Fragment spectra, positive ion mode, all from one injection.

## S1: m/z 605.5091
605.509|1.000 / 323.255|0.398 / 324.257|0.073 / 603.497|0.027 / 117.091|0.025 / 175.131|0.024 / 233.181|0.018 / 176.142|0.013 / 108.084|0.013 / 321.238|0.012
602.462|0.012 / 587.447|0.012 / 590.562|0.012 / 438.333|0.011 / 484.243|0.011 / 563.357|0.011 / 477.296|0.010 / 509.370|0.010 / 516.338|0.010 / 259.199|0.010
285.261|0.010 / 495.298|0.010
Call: Ion C36H70NaO5+, likely [M+Na]+ of C36H70O5; structure open. Another ion of the same compound would help confirm this. Confidence 0.75. Elutes at 13.6 min.

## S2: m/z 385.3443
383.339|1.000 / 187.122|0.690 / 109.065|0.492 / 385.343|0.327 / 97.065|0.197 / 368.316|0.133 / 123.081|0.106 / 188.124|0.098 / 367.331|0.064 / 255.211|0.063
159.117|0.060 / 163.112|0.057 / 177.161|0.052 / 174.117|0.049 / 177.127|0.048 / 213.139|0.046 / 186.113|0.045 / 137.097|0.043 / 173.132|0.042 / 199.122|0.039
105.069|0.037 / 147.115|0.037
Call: Ion formula C27H45O+; adduct and structure open. This scan alone may not settle the call. Some main peaks are unassigned, so the spectrum may be mixed. Elutes at 13.4 min.

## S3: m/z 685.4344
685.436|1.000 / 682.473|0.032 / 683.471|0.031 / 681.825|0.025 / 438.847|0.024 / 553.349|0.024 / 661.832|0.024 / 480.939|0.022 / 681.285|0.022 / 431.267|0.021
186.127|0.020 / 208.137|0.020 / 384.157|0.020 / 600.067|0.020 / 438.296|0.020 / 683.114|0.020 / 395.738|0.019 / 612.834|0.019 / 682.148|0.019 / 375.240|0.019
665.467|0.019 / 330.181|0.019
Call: Ion formula C42H63NaO4P+; adduct and structure open. Another ion of the same compound would help confirm this. Elutes at 14.7 min.

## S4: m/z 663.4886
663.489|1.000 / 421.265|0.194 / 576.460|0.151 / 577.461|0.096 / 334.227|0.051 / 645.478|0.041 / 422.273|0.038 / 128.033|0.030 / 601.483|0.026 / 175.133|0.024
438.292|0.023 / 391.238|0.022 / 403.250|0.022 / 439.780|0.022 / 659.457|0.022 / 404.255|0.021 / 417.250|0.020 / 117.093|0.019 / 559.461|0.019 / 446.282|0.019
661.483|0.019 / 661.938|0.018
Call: Precursor loses H2O to 645.478. Best ion formula, uncertain: C36H68N2NaO7+. Confidence 0.58. Elutes at 13.2 min.
Structure candidates for C36H68N2O7 [M+Na]+, most likely first: CC(C)CCCCCCCCCCCC(=O)OC(CCCCCCCCCCC(C)C)CC(=O)NCC(=O)NC(CO)C(=O)O: 38%; Topostin D (D640), CCCCCCCCCCCCCC(CC(=O)NCC(=O)NC(CO)C(=O)O)OC(=O)CCCCCCCCCCCC(C)C: 6%; other: 56%

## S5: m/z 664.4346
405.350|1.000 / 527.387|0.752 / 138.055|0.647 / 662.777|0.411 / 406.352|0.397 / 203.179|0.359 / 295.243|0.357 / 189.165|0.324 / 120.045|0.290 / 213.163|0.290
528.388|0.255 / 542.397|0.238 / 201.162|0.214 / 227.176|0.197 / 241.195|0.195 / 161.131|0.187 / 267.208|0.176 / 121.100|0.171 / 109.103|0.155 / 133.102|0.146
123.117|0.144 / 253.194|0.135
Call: Ion C44H58NO4+, likely [M+H]+ of C44H57NO4; structure open. Confidence 0.89. Elutes at 13.6 min.
Structure candidates, most likely first: Zucchini factor B, CC1(COC(=O)c2ccccc2)CCC2(C)CCC3(C)C4=CCC5C(C)(CCC(OC(=O)c6ccc(N)cc6)C5(C)C)C4=CCC3(C)C2C1 as [M+H]+: 50%; 7-Epizucchini factor A, CC1(COC(=O)c2ccccc2)CCC2(C)CCC3(C)C4=C(CCC3(C)C2C1)C1(C)CCC(OC(=O)c2ccc(N)cc2)C(C)(C)C1CC4O as [M+H-H2O]+: 5%; other: 45%

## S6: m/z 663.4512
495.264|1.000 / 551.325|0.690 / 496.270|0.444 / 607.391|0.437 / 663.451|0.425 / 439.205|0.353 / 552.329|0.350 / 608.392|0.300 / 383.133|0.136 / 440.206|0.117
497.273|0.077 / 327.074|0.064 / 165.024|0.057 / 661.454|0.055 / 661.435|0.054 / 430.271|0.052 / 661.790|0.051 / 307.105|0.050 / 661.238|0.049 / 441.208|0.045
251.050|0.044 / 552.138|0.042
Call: Precursor loses C4H8 to 607.391. [M+H]+ of C42H63O4P; best candidate, uncertain: Tris(2,4-di-tert-butylphenyl)phosphate, CC(C)(C)c1ccc(OP(=O)(Oc2ccc(C(C)(C)C)cc2C(C)(C)C)Oc2ccc(C(C)(C)C)cc2C(C)(C)C)c(C(C)(C)C)c1. Likely class: Organic phosphoric acids and derivatives. Confidence 0.63. Elutes at 14.7 min.
Structure candidates for C42H63O4P [M+H]+, most likely first: Tris(2,4-di-tert-butylphenyl)phosphate, CC(C)(C)c1ccc(OP(=O)(Oc2ccc(C(C)(C)C)cc2C(C)(C)C)Oc2ccc(C(C)(C)C)cc2C(C)(C)C)c(C(C)(C)C)c1: 63%; other: 37%

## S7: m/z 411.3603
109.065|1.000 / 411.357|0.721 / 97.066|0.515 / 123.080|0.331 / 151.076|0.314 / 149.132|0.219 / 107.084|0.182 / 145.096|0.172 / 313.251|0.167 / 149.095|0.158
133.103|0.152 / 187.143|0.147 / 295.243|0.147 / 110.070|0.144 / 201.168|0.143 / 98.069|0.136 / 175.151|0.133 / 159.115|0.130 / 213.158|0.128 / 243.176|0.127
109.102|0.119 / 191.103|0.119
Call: Fragments with one fitting formula: 109.065 C7H9O+, 97.066 C6H9O+. Candidate ion formulas, none certain: C29H47O+ (44% of fragment height). Elutes at 13.3 min.

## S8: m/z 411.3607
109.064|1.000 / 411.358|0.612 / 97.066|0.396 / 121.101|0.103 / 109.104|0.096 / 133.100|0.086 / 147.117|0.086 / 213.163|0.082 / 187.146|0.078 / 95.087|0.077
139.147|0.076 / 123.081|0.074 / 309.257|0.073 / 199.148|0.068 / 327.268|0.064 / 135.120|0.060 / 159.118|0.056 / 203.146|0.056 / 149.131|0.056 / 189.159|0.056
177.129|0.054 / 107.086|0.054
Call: Fragments with one fitting formula: 147.117 C11H15+, 123.081 C8H11O+, 121.101 C9H13+. Elutes at 13.5 min.

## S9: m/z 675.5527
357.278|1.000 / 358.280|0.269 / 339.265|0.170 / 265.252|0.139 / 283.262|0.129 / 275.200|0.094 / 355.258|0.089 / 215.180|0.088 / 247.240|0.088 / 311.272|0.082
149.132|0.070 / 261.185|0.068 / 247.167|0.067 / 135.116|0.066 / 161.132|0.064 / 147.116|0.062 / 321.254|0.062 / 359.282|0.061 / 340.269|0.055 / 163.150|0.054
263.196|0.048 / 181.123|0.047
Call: Ion C42H75O6+, likely [M+H]+ of C42H74O6; structure open. Likely class: Steroids and steroid derivatives. Confidence 0.88. Elutes at 13.0 min.
Structure candidates for C42H74O6 [M+H]+, most likely first: CCCCCCC(O)CCCCCCCCCCC(=O)OC1CCC2(C)C(CCC3C2CC(O)C2(C)C(C(C)CCC(=O)O)CCC32)C1 (in silico): 8%; CCCCCCC(O)CCCCCCCCCCC(=O)OC1CCC2(C)C(C1)CC(O)C1C2CCC2(C)C(C(C)CCC(=O)O)CCC12 (in silico): 6%; other: 86%

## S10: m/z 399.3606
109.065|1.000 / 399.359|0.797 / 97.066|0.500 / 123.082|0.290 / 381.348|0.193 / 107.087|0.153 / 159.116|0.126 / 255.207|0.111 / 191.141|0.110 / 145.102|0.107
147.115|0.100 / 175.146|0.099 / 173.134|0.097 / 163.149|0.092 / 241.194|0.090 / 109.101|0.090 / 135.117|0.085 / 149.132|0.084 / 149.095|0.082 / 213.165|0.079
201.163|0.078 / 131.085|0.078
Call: Fragments with one fitting formula: 145.102 C11H13+, 109.065 C7H9O+, 97.066 C6H9O+. Candidate ion formulas, none certain: C28H47O+ (53% of fragment height). Elutes at 13.4 min.

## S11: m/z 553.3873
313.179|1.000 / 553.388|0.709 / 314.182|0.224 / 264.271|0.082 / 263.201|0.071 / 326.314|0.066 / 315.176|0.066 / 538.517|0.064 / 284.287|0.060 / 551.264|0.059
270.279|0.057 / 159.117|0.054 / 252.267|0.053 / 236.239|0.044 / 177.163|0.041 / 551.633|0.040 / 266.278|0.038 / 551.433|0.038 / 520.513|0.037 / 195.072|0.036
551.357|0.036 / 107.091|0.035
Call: Best ion formula, uncertain: C30H58NaO5S+. This scan alone may not settle the call. Confidence 0.69. Elutes at 13.3 min.
Structure candidates for C30H58O5S [M+Na]+, most likely first: Didodecyl 3,3'-sulphinylbispropionate, CCCCCCCCCCCCOC(=O)CC[S+]([O-])CCC(=O)OCCCCCCCCCCCC: 24%; other: 76%

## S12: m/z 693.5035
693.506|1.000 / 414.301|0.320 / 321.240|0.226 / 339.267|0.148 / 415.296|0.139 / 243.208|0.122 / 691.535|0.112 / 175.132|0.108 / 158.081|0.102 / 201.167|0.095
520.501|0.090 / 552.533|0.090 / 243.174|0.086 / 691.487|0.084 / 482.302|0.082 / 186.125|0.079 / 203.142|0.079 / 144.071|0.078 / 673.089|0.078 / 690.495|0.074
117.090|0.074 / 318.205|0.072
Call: Best ion formula, uncertain: C42H70NaO6+. Another ion of the same compound would help confirm this. Elutes at 12.9 min.

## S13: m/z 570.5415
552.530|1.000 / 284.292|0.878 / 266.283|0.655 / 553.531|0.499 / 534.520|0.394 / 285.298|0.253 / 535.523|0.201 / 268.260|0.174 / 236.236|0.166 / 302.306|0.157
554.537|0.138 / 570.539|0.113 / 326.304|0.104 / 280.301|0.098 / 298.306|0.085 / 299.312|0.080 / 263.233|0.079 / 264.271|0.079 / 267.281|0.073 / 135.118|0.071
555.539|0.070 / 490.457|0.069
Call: Best ion formula, uncertain: C35H72NO4+. This scan alone may not settle the call. Elutes at 13.4 min.

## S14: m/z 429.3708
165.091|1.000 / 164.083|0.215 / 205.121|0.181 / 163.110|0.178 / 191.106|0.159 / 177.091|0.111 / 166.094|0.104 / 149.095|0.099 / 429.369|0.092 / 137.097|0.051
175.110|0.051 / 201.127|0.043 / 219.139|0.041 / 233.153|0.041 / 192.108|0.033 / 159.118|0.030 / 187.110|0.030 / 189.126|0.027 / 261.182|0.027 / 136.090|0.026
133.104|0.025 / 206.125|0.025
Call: Ion C29H49O2+, likely [M+H]+ of C29H48O2; structure open. Likely class: Prenol lipids. Confidence 0.73. Elutes at 13.7 min.
Structure candidates for C29H48O2 [M+H]+, most likely first: C=C(C)CCCC(C)CCCC(C)CCCC1(C)CCc2c(C)c(O)c(C)c(C)c2O1: 30%; C=C(C)C(CCC(C)CCCC(C)C)CCC1(C)CCc2c(C)c(O)c(C)c(C)c2O1: 3%; other: 67%

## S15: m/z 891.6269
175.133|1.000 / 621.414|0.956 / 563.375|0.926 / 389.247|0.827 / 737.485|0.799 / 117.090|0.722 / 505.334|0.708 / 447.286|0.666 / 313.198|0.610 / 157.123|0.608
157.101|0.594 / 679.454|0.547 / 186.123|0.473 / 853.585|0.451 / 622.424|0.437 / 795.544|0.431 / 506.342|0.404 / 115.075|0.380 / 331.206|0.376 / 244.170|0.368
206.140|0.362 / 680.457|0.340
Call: Fragments with one fitting formula: 157.123 C9H17O2+, 157.101 C12H13+. Elutes at 13.4 min.

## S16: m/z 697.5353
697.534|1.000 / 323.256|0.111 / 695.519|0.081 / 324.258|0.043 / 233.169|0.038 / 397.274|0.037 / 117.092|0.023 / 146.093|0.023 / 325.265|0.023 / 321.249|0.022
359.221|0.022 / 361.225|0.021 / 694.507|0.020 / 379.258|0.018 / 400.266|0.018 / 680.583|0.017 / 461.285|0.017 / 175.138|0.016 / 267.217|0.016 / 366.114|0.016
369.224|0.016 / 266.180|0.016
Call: Best ion formula, uncertain: C42H74NaO6+. Another ion of the same compound would help confirm this. Elutes at 13.1 min.

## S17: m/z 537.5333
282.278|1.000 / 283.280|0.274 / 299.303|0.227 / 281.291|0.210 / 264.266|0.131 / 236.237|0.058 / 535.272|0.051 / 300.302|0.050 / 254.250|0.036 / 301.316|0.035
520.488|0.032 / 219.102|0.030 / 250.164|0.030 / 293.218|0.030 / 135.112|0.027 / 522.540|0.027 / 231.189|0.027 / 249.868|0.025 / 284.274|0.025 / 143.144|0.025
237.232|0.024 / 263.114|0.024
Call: Ion formula C34H69N2O2+; adduct and structure open. This scan alone may not settle the call. Confidence 0.92. Elutes at 13.9 min.
Structure candidates for C34H68N2O2 [M+H]+, most likely first: N-(1-amino-3-hydroxyoctadec-4-en-2-yl)hexadecanamide, CCCCCCCCCCCCCC=CC(O)C(CN)NC(=O)CCCCCCCCCCCCCCC: 6%; N-[2-(hexadecanoylamino)ethyl]hexadecanamide, CCCCCCCCCCCCCCCC(=O)NCCNC(=O)CCCCCCCCCCCCCCC: 5%; other: 89%

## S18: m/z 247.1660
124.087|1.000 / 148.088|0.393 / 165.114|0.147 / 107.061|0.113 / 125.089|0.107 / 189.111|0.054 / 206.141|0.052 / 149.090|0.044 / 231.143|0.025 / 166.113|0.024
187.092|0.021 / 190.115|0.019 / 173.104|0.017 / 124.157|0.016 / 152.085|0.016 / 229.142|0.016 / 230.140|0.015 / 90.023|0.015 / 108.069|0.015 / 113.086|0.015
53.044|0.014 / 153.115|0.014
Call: Best ion formula, uncertain: C12H19N6+. Confidence 0.74. Elutes at 16.3 min.

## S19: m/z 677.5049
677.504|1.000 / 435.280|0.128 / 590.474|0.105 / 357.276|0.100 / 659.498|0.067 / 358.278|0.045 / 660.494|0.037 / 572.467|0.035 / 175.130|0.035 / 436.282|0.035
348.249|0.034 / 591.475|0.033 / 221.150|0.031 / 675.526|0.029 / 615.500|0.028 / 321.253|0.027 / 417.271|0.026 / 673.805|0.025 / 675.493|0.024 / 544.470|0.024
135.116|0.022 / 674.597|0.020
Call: Precursor loses H2O to 659.498. Best ion formula, uncertain: C37H70N2NaO7+. Likely class: Carboxylic acids and derivatives. Confidence 0.65. Elutes at 13.3 min.
Structure candidates for C37H70N2O7 [M+Na]+, most likely first: CC(C)CCCCCCCCCCCC(=O)OC(CCCCCCCCCCCC(C)C)CC(=O)NCC(=O)NC(CO)C(=O)O: 38%; other: 62%

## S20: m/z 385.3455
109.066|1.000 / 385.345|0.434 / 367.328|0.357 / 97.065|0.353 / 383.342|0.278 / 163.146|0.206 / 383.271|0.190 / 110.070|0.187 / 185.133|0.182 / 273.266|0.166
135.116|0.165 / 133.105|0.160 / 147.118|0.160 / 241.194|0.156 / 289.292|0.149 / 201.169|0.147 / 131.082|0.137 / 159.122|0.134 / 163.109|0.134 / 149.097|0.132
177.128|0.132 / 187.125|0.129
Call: Ion formula C27H45O+; adduct and structure open. Some main peaks are unassigned, so the spectrum may be mixed. Elutes at 13.7 min.

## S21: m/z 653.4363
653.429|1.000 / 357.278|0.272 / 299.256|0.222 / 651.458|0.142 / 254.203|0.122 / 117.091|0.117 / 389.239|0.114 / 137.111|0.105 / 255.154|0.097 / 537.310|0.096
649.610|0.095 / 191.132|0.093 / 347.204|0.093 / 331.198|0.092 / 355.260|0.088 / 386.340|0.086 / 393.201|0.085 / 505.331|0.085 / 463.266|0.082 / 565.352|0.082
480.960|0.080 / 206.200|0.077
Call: Fragments with one fitting formula: 117.091 C6H13O2+. Elutes at 13.1 min.

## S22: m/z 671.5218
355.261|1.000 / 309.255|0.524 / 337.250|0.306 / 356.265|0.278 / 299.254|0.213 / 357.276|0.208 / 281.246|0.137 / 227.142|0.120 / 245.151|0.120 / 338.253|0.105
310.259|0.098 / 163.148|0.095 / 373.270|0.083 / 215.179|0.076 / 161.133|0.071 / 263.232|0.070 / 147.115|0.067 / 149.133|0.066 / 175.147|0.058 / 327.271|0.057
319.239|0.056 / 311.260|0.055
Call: Fragments with one fitting formula: 163.148 C12H19+, 161.133 C12H17+, 149.133 C11H17+. Elutes at 12.9 min.

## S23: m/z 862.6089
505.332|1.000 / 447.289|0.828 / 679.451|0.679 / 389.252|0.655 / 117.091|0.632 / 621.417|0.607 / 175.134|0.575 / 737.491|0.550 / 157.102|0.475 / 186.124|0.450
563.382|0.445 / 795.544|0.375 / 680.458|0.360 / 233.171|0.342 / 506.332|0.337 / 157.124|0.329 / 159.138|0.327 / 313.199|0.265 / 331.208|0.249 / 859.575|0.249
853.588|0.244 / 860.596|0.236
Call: Fragments with one fitting formula: 159.138 C9H19O2+, 157.102 C12H13+. Elutes at 13.2 min.

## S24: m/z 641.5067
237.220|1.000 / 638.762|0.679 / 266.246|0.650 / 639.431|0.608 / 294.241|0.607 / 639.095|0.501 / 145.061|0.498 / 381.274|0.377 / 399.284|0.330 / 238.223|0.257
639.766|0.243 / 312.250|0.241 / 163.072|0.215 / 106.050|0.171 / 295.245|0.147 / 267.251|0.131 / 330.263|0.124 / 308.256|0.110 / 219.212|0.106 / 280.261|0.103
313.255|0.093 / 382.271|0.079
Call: [M+H]+ of C36H68N2O7; a weak lead is CCCCCCCCCCCC(=O)OC(CCCCCCCCCC)CCCCCCCC(=O)NCC(=O)NC(CO)C(=O)O or something close to it. Elutes at 13.2 min.

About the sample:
Source: Homo sapiens
Acquired on: maXis
Study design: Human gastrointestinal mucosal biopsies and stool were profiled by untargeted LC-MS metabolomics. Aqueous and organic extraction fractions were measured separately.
Method: aqueous extract, maXis
Material: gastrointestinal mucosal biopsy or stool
Study: Human dataset
Keywords: Human, Gastrointestinal tract
